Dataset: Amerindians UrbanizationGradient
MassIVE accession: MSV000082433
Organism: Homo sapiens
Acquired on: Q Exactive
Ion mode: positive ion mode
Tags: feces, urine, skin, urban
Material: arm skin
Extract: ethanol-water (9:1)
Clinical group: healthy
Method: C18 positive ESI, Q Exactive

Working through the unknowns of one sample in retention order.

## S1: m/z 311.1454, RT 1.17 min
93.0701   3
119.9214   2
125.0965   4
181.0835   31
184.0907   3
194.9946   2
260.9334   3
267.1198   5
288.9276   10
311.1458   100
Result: Ion formula probably C14H24NaO6+. A better scan would help confirm this. (p = 0.70).
Annotated peaks: 93.0701 C7H9+; 181.0835 C8H14NaO3+; 267.1198 C12H20NaO5+ loss of C2H4O; 311.1458 C14H24NaO6+ precursor

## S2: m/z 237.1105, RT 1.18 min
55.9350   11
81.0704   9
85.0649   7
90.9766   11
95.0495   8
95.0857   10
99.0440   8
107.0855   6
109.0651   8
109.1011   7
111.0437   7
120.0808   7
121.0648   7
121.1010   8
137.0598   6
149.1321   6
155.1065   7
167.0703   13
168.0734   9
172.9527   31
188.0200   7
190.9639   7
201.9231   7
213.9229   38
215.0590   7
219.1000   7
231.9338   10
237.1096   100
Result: Mass differences fit H2O to 219.1000. By mass alone: 149.1321 C11H17+, 120.0808 C8H10N+, 109.1011 C8H13+, 107.0855 C8H11+, 95.0857 C7H11+, 81.0704 C6H9+. Often a marker: 120.0808 (phenylalanine immonium); isomers are possible. No confident formula. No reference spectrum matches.

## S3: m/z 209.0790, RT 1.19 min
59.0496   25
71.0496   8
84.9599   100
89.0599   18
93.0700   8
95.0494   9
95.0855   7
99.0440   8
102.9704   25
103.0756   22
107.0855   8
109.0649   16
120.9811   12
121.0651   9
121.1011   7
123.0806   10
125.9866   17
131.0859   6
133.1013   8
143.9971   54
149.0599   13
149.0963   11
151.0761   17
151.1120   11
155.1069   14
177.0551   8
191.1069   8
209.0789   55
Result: Ion formula C9H14NaO4+; adduct and structure open. Another ion of the same compound would help confirm this. Some main peaks are unassigned, so the spectrum may be mixed.

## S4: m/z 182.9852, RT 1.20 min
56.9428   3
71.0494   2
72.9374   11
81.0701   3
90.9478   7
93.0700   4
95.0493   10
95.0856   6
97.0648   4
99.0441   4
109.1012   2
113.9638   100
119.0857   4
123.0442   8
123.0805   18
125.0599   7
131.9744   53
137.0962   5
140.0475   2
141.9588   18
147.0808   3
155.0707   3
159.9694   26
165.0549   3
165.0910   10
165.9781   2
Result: Probably not a sample metabolite as such: iron adduct ion, FeC5H7N2O2+. A better scan would help confirm this. (p = 0.92)

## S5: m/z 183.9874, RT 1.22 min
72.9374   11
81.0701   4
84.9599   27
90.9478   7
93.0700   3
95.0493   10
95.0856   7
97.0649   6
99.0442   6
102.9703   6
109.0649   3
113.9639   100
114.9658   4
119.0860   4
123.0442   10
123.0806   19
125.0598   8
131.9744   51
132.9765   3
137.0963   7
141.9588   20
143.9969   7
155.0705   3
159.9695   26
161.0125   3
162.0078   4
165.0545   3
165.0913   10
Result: Reads as inorganic or metal-containing ion. A better scan would help confirm this. (p = 0.76)

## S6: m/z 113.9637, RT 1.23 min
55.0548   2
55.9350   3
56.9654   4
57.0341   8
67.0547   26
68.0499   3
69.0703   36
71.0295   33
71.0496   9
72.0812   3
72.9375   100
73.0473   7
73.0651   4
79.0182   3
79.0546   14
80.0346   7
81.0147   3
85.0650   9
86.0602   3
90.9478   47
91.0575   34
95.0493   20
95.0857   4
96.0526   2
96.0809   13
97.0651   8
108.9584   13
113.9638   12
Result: Probably not a sample metabolite as such: iron adduct ion, FeC2H4NO+. A better scan would help confirm this. (p = 0.95)

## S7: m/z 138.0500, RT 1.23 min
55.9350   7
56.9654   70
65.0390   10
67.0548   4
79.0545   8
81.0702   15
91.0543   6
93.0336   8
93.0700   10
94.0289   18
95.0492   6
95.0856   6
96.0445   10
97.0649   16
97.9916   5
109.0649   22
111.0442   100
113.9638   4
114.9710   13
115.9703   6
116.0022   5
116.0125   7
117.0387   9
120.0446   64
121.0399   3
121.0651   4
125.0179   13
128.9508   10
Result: By mass alone: 93.0700 C7H9+, 91.0543 C7H7+, 79.0545 C6H7+, 65.0390 C5H5+. No confident formula. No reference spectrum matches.

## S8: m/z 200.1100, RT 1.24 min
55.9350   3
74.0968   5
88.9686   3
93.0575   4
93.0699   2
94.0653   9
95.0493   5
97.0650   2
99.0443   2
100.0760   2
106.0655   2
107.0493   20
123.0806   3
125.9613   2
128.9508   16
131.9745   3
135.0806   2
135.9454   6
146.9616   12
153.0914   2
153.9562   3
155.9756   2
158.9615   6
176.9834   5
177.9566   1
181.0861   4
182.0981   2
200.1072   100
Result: By mass alone: 94.0653 C6H8N+, 93.0699 C7H9+, 74.0968 C4H12N+. No confident formula. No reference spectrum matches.

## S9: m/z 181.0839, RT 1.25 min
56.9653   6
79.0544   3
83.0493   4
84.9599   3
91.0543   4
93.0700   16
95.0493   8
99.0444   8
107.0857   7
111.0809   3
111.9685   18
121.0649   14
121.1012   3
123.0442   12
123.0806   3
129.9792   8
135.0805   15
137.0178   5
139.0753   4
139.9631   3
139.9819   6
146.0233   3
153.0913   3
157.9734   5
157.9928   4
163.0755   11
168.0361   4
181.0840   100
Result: Ion formula probably C8H14NaO3+. This spectrum alone may not be enough to confirm it.

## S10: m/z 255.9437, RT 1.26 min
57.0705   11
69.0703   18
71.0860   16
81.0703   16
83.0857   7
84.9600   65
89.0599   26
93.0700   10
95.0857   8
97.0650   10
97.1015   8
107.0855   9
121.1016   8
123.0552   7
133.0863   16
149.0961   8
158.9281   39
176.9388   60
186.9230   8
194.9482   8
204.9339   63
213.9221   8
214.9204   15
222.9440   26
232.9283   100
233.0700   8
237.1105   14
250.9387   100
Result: Reads as inorganic or metal-containing ion. (p = 0.80)

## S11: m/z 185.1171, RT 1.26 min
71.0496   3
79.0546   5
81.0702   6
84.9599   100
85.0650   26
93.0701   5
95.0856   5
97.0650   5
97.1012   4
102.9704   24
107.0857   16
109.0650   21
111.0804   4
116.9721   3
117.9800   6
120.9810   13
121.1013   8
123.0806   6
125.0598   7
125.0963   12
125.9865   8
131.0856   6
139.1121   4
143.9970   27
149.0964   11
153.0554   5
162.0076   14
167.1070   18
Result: Ion C10H17O3+, likely [M+H]+ of C10H16O3; structure open. Some main peaks are unassigned, so the spectrum may be mixed.

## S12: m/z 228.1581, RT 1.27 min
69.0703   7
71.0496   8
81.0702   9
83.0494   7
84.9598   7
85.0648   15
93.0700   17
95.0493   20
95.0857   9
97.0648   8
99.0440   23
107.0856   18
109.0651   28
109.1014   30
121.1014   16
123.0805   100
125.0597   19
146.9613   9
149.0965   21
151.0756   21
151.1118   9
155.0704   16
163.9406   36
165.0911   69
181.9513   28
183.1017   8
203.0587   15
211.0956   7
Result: Ion C12H22NO3+, likely [M+NH4]+ of C12H18O3; structure open. (p = 0.89).
Annotated peaks: 69.0703 C5H9+; 71.0496 C4H7O+; 81.0702 C6H9+; 83.0494 C5H7O+; 85.0648 C5H9O+; 93.0700 C7H9+; 95.0493 C6H7O+; 95.0857 C7H11+; 97.0648 C6H9O+; 99.0440 C5H7O2+; 107.0856 C8H11+; 109.0651 C7H9O+; 109.1014 C8H13+; 125.0597 C7H9O2+; 149.0965 C10H13O+ loss of C2H9NO2; 151.0756 C9H11O2+ loss of C3H11NO; 151.1118 C10H15O+ loss of C2H7NO2; 155.0704 C8H11O3+ loss of C4H11N; 165.0911 C10H13O2+ loss of C2H9NO; 183.1017 C10H15O3+ loss of C2H7N

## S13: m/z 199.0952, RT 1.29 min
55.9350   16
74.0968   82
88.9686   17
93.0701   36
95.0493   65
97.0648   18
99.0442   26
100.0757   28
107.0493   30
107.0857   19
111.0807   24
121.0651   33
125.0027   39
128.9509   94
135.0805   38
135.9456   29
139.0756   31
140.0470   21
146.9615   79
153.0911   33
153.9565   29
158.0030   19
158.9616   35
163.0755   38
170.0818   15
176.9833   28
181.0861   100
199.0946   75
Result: By mass alone: 107.0857 C8H11+, 93.0701 C7H9+. No confident formula. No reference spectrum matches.

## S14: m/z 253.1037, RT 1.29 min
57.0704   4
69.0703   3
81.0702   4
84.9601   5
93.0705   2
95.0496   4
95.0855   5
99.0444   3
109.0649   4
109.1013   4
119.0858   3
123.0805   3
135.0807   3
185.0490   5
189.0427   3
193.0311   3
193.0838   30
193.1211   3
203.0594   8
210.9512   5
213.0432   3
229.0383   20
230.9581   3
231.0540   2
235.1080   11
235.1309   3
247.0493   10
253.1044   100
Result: Ion formula probably C11H18NaO5+.

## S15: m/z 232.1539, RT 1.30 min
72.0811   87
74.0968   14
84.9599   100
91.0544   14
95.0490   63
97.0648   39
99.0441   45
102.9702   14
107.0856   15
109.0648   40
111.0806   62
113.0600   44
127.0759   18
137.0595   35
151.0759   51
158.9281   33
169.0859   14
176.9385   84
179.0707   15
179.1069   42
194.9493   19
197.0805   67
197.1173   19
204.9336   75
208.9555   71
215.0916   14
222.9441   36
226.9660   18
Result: Ion formula probably C11H22NO4+. (p = 0.81).
Annotated peaks: 91.0544 C7H7+; 95.0490 C6H7O+; 97.0648 C6H9O+; 99.0441 C5H7O2+; 107.0856 C8H11+; 109.0648 C7H9O+; 111.0806 C7H11O+; 113.0600 C6H9O2+; 127.0759 C7H11O2+; 137.0595 C8H9O2+ loss of C3H13NO2; 151.0759 C9H11O2+ loss of C2H11NO2; 169.0859 C9H13O3+ loss of C2H9NO; 179.1069 C11H15O2+ loss of 2 H2O + NH3; 197.1173 C11H17O3+ loss of H2O + NH3

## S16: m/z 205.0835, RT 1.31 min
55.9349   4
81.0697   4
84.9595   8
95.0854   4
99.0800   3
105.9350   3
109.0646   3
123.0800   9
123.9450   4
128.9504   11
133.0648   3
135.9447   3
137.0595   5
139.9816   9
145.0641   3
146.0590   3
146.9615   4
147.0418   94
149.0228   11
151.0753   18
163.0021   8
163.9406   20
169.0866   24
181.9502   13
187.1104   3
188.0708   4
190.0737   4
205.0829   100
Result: Ion formula probably C10H14NaO3+. (p = 0.78).
Annotated peaks: 81.0697 C6H9+; 137.0595 C8H9O2+ loss of C2H5NaO; 147.0418 C7H8NaO2+ loss of C3H6O; 151.0753 C9H11O2+ loss of CH3NaO; 169.0866 C9H13O3+ loss of CHNa; 205.0829 C10H14NaO3+ precursor

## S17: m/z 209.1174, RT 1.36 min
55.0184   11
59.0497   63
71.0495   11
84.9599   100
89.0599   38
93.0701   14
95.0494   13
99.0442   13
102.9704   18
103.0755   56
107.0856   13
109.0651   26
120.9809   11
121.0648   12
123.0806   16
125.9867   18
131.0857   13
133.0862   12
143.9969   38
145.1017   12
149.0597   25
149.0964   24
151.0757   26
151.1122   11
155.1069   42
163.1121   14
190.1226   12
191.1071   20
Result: Ion formula C12H17O3+; adduct and structure open. (p = 1.00).
Annotated peaks: 55.0184 C3H3O+; 59.0497 C3H7O+; 71.0495 C4H7O+; 93.0701 C7H9+; 95.0494 C6H7O+; 99.0442 C5H7O2+; 103.0755 C5H11O2+; 107.0856 C8H11+; 109.0651 C7H9O+; 121.0648 C8H9O+ loss of C4H8O2; 131.0857 C10H11+ loss of C2H6O3; 145.1017 C11H13+ loss of CH2O2 + H2O; 149.0597 C9H9O2+ loss of C3H8O; 149.0964 C10H13O+ loss of C2H4O2; 151.0757 C9H11O2+ loss of C3H6O; 151.1122 C10H15O+ loss of C2H2O2; 155.1069 C9H15O2+ loss of C3H2O; 163.1121 C11H15O+ loss of CH2O2; 191.1071 C12H15O2+ loss of H2O

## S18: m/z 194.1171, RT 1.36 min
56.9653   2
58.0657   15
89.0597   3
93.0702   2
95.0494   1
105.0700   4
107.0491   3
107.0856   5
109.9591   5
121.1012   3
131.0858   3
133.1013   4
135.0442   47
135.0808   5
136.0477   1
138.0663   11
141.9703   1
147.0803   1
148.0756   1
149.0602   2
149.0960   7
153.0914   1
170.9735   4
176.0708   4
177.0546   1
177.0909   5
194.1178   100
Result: Ion C11H16NO2+, likely [M+H]+ of C11H15NO2; structure open. (p = 0.89).
Annotated peaks: 58.0657 C3H8N+; 93.0702 C7H9+; 105.0700 C8H9+ loss of C3H7NO2; 107.0491 C7H7O+ loss of C4H9NO; 107.0856 C8H11+ loss of C3H5NO2; 131.0858 C10H11+ loss of CH5NO2; 135.0442 C8H7O2+ loss of C3H9N; 135.0808 C9H11O+ loss of C2H5NO; 149.0602 C9H9O2+ loss of C2H7N; 149.0960 C10H13O+ loss of CH3NO; 177.0909 C11H13O2+ loss of NH3; 194.1178 C11H16NO2+ precursor

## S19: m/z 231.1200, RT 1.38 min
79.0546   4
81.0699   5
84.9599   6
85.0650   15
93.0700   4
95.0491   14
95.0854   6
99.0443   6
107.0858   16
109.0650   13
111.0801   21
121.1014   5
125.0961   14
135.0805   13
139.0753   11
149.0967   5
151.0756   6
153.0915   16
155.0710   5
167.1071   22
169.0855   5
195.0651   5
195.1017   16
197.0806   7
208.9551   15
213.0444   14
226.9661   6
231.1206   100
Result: Ion formula C9H20NaO5+; adduct and structure open. Another ion of the same compound would help confirm this. (p = 0.97).
Annotated peaks: 79.0546 C6H7+; 81.0699 C6H9+; 85.0650 C5H9O+; 93.0700 C7H9+; 95.0491 C6H7O+; 95.0854 C7H11+; 99.0443 C5H7O2+; 107.0858 C8H11+; 109.0650 C7H9O+; 111.0801 C7H11O+; 135.0805 C9H11O+ loss of H9NaO4; 139.0753 C8H11O2+ loss of CH9NaO3; 153.0915 C9H13O2+ loss of H7NaO3; 231.1206 C9H20NaO5+ precursor
